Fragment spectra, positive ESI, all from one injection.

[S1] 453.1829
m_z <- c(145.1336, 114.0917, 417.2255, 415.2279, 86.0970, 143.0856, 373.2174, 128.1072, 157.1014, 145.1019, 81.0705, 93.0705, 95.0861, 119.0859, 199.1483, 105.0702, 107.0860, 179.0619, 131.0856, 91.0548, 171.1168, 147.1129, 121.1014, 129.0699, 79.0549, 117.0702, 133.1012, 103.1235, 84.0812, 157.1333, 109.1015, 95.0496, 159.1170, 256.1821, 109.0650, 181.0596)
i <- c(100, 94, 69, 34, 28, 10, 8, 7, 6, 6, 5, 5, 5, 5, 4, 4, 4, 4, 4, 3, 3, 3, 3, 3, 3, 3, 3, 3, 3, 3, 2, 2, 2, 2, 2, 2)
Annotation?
By mass alone: 157.1014 C12H13+, 145.1336 C7H17N2O+, 143.0856 C11H11+, 128.1072 C7H14NO+, 114.0917 C6H12NO+, 93.0705 C7H9+, 86.0970 C5H12N+, 81.0705 C6H9+. Commonly read as 86.0970 (leucine or isoleucine immonium), though other structures fit. Eluted at 9.3 min.

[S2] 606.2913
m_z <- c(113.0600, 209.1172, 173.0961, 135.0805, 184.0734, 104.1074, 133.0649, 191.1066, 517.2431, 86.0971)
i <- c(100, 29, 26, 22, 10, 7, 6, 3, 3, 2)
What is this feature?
C31H44NO11+; most likely C31H40O11 as [M+NH4]+. No structure assigned. Class: Benzene and substituted derivatives. Eluted at 9.3 min.
Peak formulas, by exact mass: 209.1172: C12H17O3+ | 184.0734: C9H12O4+• | 173.0961: C12H13O+ | 135.0805: C9H11O+ | 133.0649: C9H9O+ | 113.0600: C6H9O2+

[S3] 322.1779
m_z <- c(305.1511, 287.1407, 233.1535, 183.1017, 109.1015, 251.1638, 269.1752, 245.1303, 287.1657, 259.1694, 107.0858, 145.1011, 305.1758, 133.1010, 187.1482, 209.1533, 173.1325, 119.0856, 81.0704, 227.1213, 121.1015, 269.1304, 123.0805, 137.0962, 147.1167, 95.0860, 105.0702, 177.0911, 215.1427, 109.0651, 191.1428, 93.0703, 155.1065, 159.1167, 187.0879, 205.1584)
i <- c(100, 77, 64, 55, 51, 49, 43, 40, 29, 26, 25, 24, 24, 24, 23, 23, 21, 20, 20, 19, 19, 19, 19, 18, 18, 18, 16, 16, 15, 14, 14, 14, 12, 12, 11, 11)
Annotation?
Precursor loses H2O + NH3 to 287.1407. By mass alone: 173.1325 C13H17+, 137.0962 C9H13O+, 123.0805 C8H11O+, 119.0856 C9H11+, 109.1015 C8H13+, 109.0651 C7H9O+, 107.0858 C8H11+, 105.0702 C8H9+, 95.0860 C7H11+, 93.0703 C7H9+, 81.0704 C6H9+. Eluted at 9.3 min.

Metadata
Source given for the study: environmental samples
MS platform: Q Exactive
Preparation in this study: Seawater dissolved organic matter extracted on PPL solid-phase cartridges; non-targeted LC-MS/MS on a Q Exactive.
Extract: PPL solid-phase extraction
Setting: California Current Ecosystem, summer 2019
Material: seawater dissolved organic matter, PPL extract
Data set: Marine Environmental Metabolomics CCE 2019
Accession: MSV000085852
